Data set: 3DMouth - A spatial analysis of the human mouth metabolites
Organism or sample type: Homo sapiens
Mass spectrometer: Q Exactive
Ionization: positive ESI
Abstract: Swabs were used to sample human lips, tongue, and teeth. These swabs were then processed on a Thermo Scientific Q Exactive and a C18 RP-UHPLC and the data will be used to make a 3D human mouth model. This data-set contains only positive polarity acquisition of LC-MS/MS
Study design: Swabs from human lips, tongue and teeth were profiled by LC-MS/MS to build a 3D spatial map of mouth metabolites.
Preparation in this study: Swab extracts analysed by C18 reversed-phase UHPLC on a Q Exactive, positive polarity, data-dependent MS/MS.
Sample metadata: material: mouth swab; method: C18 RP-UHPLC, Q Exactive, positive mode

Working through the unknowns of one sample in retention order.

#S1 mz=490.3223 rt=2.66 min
++++ (>50%)	89.060 [C4H9O2+]; 103.076 [C5H11O2+ from *CCOCCOC]; 133.086 [C6H13O3+]
+++ (20-50%)	147.101 [C7H15O3+ from *CCOCCOCCOC]
++ (5-20%)	87.044 [C4H7O2+]; 104.079; 134.089; 177.112 [C8H17O4+]; 473.295 [C21H45O11+ loss of NH3]
+ (<5%)	90.063; 117.091; 131.070; 148.105; 221.138; 474.298; 490.323 [C21H48NO11+ precursor]
ID: [M+NH4]+ of C21H44O11, probably COCCOCCOCCOCCOCCOCCOCCOCCOCCOCCO. Likely class: Organooxygen compounds. (p = 0.75).
Candidates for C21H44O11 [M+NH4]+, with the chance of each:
- COCCOCCOCCOCCOCCOCCOCCOCCOCCOCCO (75%)
- other (25%)

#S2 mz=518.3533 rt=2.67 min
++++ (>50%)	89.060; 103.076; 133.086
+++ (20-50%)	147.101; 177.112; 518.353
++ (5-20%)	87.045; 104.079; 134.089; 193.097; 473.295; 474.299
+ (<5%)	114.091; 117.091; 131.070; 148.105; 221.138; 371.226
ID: Neutral losses: C2H7N to 473.295. Fragments with one fitting formula: 89.060 C4H9O2+, 87.045 C4H7O2+. Possible markers: 89.060 (polyethylene glycol unit). No confident formula. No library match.

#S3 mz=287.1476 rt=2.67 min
++++ (>50%)	214.058 [C9H9N3NaO2+ loss of C4H11N]; 287.147 [C13H20N4NaO2+ precursor]
+++ (20-50%)	158.117 [C8H16NO2+]
++ (5-20%)	114.092 [C6H12NO+]; 215.062
+ (<5%)	155.070; 270.121
ID: Best ion formula, uncertain: C13H20N4NaO2+. This ion alone may not settle the call. (p = 0.66)

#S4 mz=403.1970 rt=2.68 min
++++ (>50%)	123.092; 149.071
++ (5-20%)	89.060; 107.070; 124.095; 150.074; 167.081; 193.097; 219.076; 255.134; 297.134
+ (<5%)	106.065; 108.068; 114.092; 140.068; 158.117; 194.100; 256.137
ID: Fragments with one fitting formula: 107.070 C4H11O3+, 89.060 C4H9O2+. No confident formula. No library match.

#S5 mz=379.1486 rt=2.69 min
++++ (>50%)	379.148 [C17H20N6NaO3+ precursor]
+++ (20-50%)	188.079; 362.122 [C17H17N5NaO3+ loss of NH3]
++ (5-20%)	114.092 [C6H12NO+]; 336.142 [C16H19N5NaO2+ loss of HNCO]; 363.124
+ (<5%)	123.093 [C7H11N2+]; 123.118 [C9H15+]; 149.073 [C8H9N2O+]; 158.119 [C8H16NO2+]; 171.067 [C9H7N4+]; 173.083; 189.084; 214.062; 216.125 [C11H14N5+]; 222.022; 260.117; 272.154
ID: Best ion formula, uncertain: C17H20N6NaO3+. This scan alone may not settle the call. (p = 0.71)

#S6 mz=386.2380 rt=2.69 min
++++ (>50%)	89.060 [C4H9O2+]; 103.076 [C5H11O2+]
+++ (20-50%)	107.070 [C4H11O3+]; 133.086 [C6H13O3+]; 147.101 [C7H15O3+]; 219.076; 341.217 [C15H33O8+ loss of CH3NO]
++ (5-20%)	114.092; 117.056 [C5H9O3+]; 123.092; 149.071; 167.118; 177.115; 193.097; 281.113; 325.140; 342.226; 386.237 [C16H36NO9+ precursor]
ID: Best ion formula, uncertain: C16H36NO9+. (p = 0.61).
Candidates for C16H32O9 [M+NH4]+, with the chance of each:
- COCCOCCOCCOCCOCCOCCOCCC(=O)O (10%)
- COCCOCCOCCOCCOCCOCCOCCOC=O (5%)
- other (85%)

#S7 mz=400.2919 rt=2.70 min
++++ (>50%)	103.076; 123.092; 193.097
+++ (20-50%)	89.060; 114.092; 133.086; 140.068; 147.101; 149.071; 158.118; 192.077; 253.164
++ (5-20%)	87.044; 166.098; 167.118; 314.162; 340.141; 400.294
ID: Fragments with one fitting formula: 89.060 C4H9O2+, 87.044 C4H7O2+. Possible markers: 89.060 (polyethylene glycol unit). No confident formula. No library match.

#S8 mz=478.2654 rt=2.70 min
++++ (>50%)	114.093 [C6H12NO+]; 155.070; 158.120; 212.204; 213.207; 433.213
+++ (20-50%)	478.264 [C20H41NNaO10+ precursor]
++ (5-20%)	112.078; 123.094; 130.123 [C7H16NO+]; 173.082; 190.819; 213.187 [C13H25O2+]; 217.109 [C10H17O5+]; 239.090; 241.038; 448.060; 463.325
ID: Best ion formula, uncertain: C20H41NNaO10+. This ion alone may not settle the call. (p = 0.88)

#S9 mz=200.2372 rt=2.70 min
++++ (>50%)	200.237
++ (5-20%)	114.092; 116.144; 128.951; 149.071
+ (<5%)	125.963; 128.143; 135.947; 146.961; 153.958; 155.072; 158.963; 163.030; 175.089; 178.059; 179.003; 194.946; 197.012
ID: Best ion formula, uncertain: C13H30N+.

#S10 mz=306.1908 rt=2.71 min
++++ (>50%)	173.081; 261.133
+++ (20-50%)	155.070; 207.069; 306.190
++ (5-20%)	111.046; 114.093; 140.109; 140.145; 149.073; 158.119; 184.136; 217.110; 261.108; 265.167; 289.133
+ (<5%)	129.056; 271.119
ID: Neutral losses: C2H7N to 261.133. Candidate ion formulas, none certain: C14H28NO6+, score 0.67. Assuming C14H28NO6+: fragments: 265.167 C12H25O6+, 261.133 C12H21O6+, 158.119 C8H16NO2+, 129.056 C6H9O3+, 111.046 C6H7O2+. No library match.

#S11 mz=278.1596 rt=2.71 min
++++ (>50%)	155.070; 261.133 [C12H21O6+ loss of NH3]
+++ (20-50%)	173.081
++ (5-20%)	111.044 [C6H7O2+]; 156.073; 217.107 [C10H17O5+ loss of C2H7NO]; 262.136
+ (<5%)	83.050; 89.060 [C4H9O2+]; 127.075; 129.055; 174.084; 263.138
ID: Tentatively 1,4,7,10-tetraoxacyclohexadecane-11,16-dione, O=C1CCCCC(=O)OCCOCCOCCO1 (C12H20O6, [M+NH4]+). (p = 0.61).
Candidates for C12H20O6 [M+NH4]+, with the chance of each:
- 1,4,7,10-tetraoxacyclohexadecane-11,16-dione, O=C1CCCCC(=O)OCCOCCOCCO1 (61%)
- other (39%)

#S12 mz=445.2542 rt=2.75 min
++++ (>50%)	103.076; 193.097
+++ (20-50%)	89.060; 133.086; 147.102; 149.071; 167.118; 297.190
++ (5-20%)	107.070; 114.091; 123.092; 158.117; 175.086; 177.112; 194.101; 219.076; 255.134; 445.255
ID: Fragments with one fitting formula: 107.070 C4H11O3+, 89.060 C4H9O2+. Possible markers: 89.060 (polyethylene glycol unit). Candidate ion formulas, none certain: C21H37N2O8+, score 0.09. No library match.

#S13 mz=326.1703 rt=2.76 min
++++ (>50%)	192.077 [C9H10N3O2+]; 193.063; 210.087 [C9H12N3O3+]
+++ (20-50%)	149.071 [C8H9N2O+]; 175.050 [C9H7N2O2+]; 207.113 [C11H15N2O2+]; 250.118 [C12H16N3O3+ loss of C3H8O2]
++ (5-20%)	89.060 [C4H9O2+]; 114.092 [C6H12NO+]; 117.091 [C6H13O2+]; 123.092 [C7H11N2+]; 133.086 [C6H13O3+]; 151.087 [C8H11N2O+]; 167.081 [C8H11N2O2+]; 193.082; 211.090; 233.092 [C12H13N2O3+ loss of C3H11NO2]; 283.165 [C14H23N2O4+ loss of HNCO]
ID: Best ion formula, uncertain: C15H24N3O5+. (p = 0.65)

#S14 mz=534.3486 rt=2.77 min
++++ (>50%)	89.060 [C4H9O2+]; 103.076 [C5H11O2+ from *CCOCCOC]; 133.086 [C6H13O3+]
+++ (20-50%)	147.101 [C7H15O3+ from *CCOCCOCCOC]
++ (5-20%)	87.045 [C4H7O2+]; 104.079; 177.112 [C8H17O4+]; 517.322 [C23H49O12+ loss of NH3]
+ (<5%)	90.063; 117.091; 131.070; 134.089; 148.105; 191.128; 221.138; 518.324; 534.349 [C23H52NO12+ precursor]
ID: [M+NH4]+ of C23H48O12, probably COCCOCCOCCOCCOCCOCCOCCOCCOCCOCCOCCO. Likely class: Organooxygen compounds. (p = 0.77).
Candidates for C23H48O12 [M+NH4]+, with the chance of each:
- COCCOCCOCCOCCOCCOCCOCCOCCOCCOCCOCCO (77%)
- other (23%)

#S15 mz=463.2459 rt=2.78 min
++++ (>50%)	123.092 [C7H11N2+]; 167.118 [C9H15N2O+]
+++ (20-50%)	212.201
++ (5-20%)	122.084; 124.095; 149.071 [C8H9N2O+]; 149.107 [C9H13N2+]; 168.121; 175.086 [C10H11N2O+]; 193.097 [C10H13N2O2+]; 271.155 [C15H19N4O+]; 315.181 [C17H23N4O2+]; 341.161 [C18H21N4O3+]
+ (<5%)	106.065 [C7H8N+]; 108.068; 130.123; 272.158; 297.134
ID: Ion C25H31N6O3+, likely [M+H]+ of C25H30N6O3; structure open. Likely class: Benzene and substituted derivatives. (p = 0.87)

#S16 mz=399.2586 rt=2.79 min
++++ (>50%)	103.076 [C5H11O2+]
++ (5-20%)	89.060 [C4H9O2+]; 104.079; 123.092; 147.102 [C7H15O3+]
+ (<5%)	87.045; 114.092; 133.086; 149.071; 158.117; 192.077; 193.097
ID: Tentatively COCCOCCOCCOCCOCCOCCOCCOCCOC (C18H38O9, [M+H]+). Likely class: Organooxygen compounds. (p = 0.57).
Candidates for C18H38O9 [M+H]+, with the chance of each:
- COCCOCCOCCOCCOCCOCCOCCOCCOC (57%)
- other (43%)

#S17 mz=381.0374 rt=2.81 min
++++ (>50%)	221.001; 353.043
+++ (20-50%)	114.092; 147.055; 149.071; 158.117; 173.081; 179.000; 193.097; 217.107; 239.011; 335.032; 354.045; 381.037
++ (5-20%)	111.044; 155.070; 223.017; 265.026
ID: Likely metal adduct ion. (p = 0.66)

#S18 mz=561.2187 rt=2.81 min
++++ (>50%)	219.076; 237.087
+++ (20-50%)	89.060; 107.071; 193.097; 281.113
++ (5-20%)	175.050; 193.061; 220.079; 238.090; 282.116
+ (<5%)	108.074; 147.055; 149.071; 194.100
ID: Fragments with one fitting formula: 107.071 C4H11O3+, 89.060 C4H9O2+. Possible markers: 89.060 (polyethylene glycol unit). No confident formula. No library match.

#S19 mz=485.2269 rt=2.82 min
++++ (>50%)	485.227 [C25H30N6NaO3+ precursor]
++ (5-20%)	319.116 [C16H16N4NaO2+]; 363.143 [C18H20N4NaO3+]
+ (<5%)	114.092 [C6H12NO+]; 155.070; 158.117 [C8H16NO2+]; 189.100; 293.137; 294.140; 319.081; 320.119; 337.163 [C17H22N4NaO2+]; 362.122 [C17H17N5NaO3+]; 364.145
ID: Ion C25H30N6NaO3+, likely [M+Na]+ of C25H30N6O3; structure open. (p = 0.79)

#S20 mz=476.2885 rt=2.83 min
++++ (>50%)	103.076 [C5H11O2+]
+++ (20-50%)	147.047 [C6H11O2S+]; 147.101 [C7H15O3+]
++ (5-20%)	95.016 [C2H7O2S+]; 104.079; 114.092; 135.047 [C5H11O2S+]; 179.073 [C7H15O3S+]; 191.073 [C8H15O3S+]; 212.201 [C13H26NO+]; 235.099 [C10H19O4S+]
+ (<5%)	89.060; 109.032; 121.032 [C4H9O2S+]; 123.092; 145.068; 158.118; 165.058 [C6H13O3S+]
ID: Best ion formula, uncertain: C20H46NO9S+. (p = 0.69)

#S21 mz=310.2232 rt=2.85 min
++++ (>50%)	265.166 [C12H25O6+ loss of C2H7N]
+++ (20-50%)	266.169
++ (5-20%)	75.100; 100.076; 193.097; 211.107; 248.139
+ (<5%)	83.086 [C6H11+]; 101.060; 114.092; 149.071; 149.107; 175.086; 249.142
ID: Ion C14H32NO6+, likely [M+NH4]+ of C14H28O6; structure open. This scan alone may not settle the call. (p = 0.74).
Candidates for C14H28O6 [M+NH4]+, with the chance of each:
- C=CCOCCOCCOCCOCCOCCOC (32%)
- other (68%)

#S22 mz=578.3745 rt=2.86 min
++++ (>50%)	89.060 [C4H9O2+]; 103.076 [C5H11O2+]; 133.086 [C6H13O3+]
+++ (20-50%)	147.101 [C7H15O3+]; 300.086
++ (5-20%)	87.045 [C4H7O2+]; 104.079; 163.028; 177.112 [C8H17O4+]; 193.097; 561.348 [C25H53O13+ loss of NH3]
+ (<5%)	90.063; 117.091 [C6H13O2+]; 131.070; 134.089; 148.105; 221.138; 578.378 [C25H56NO13+ precursor]
ID: Tentatively COCCOCCOCCOCCOCCOCCOCCOCCOCCOCCOCCOCCO (C25H52O13, [M+NH4]+). Likely class: Organooxygen compounds. (p = 0.70).
Candidates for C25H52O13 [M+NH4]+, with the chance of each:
- COCCOCCOCCOCCOCCOCCOCCOCCOCCOCCOCCOCCO (70%)
- other (30%)

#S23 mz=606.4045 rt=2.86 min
++++ (>50%)	89.060 [C4H9O2+]; 103.076 [C5H11O2+]; 133.086 [C6H13O3+]
+++ (20-50%)	147.102 [C7H15O3+]; 177.112 [C8H17O4+]; 606.406 [C27H60NO13+ precursor]
++ (5-20%)	87.045 [C4H7O2+]; 117.092 [C6H13O2+]; 134.091; 155.073; 193.100 [C15H13+]; 561.346 [C25H53O13+ loss of C2H7N]
+ (<5%)	90.064; 104.080; 114.093; 158.119; 221.142; 287.152
ID: Ion C27H60NO13+, likely [M+NH4]+ of C27H56O13; structure open. Likely class: Organooxygen compounds. (p = 0.73).
Candidates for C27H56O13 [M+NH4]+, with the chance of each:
- CCOCCOCCOCCOCCOCCOCCOCCOCCOCCOCCOCCOCCOC (40%)
- CCCOCCOCCOCCOCCOCCOCCOCCOCCOCCOCCOCCOCCO (6%)
- other (54%)

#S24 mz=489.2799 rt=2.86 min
++++ (>50%)	89.060 [C4H9O2+]; 103.076 [C5H11O2+]; 193.097 [C10H13N2O2+]
+++ (20-50%)	133.086 [C6H13O3+]; 147.101 [C7H15O3+]; 341.217 [C15H33O8+]
++ (5-20%)	104.079; 114.092 [C6H12NO+]; 149.071 [C8H9N2O+]; 177.112 [C8H17O4+]; 194.101; 489.279 [C23H41N2O9+ precursor]
+ (<5%)	87.045 [C4H7O2+]; 121.076; 148.105; 158.117 [C8H16NO2+]; 175.086 [C10H11N2O+]; 342.220
ID: Ion C23H41N2O9+, likely [M+H]+ of C23H40N2O9; structure open. (p = 0.83)

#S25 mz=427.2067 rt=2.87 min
++++ (>50%)	155.070; 173.081; 193.097 [C10H13N2O2+]; 217.107 [C10H17O5+]; 261.133 [C12H21O6+]
+++ (20-50%)	111.044 [C6H7O2+]; 149.071 [C8H9N2O+]; 175.086 [C10H11N2O+]
++ (5-20%)	89.060 [C4H9O2+]; 101.060 [C5H9O2+]; 129.055 [C6H9O3+]; 167.118 [C9H15N2O+]; 194.101; 218.110; 237.123 [C12H17N2O3+]; 259.112 [C7H19N2O8+]; 365.171 [C18H25N2O6+ loss of C2H6O2]; 409.196 [C20H29N2O7+ loss of H2O]
ID: Ion C20H31N2O8+, likely [M+H]+ of C20H30N2O8; structure open. (p = 0.88)
